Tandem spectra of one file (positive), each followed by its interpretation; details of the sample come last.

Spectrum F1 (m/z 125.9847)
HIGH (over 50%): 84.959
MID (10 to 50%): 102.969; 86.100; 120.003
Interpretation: Reads as inorganic or metal-containing ion. (p = 0.80). Retention time: 351 s.

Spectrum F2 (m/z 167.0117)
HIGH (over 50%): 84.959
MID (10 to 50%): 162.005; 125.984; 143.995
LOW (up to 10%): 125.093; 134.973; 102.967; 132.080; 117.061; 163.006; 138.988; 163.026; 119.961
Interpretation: Reads as inorganic or metal-containing ion. (p = 0.80). Retention time: 352 s.

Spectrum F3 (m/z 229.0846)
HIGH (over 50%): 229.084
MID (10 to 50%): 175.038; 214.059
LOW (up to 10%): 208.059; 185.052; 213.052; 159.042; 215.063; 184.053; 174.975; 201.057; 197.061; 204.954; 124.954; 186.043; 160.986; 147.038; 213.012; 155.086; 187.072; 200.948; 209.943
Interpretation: The ion is C14H13O3+. A better scan would help confirm this. Retention time: 356 s.

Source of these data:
Organism or sample type: Citrus sinensis
Acquired on: maXis 4G
Preparation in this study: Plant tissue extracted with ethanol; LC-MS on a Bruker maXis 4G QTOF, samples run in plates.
Strain: Valencia
Material: Roots
Hlb disease rating: 3
Genotype: rootstock: Swingle
Title: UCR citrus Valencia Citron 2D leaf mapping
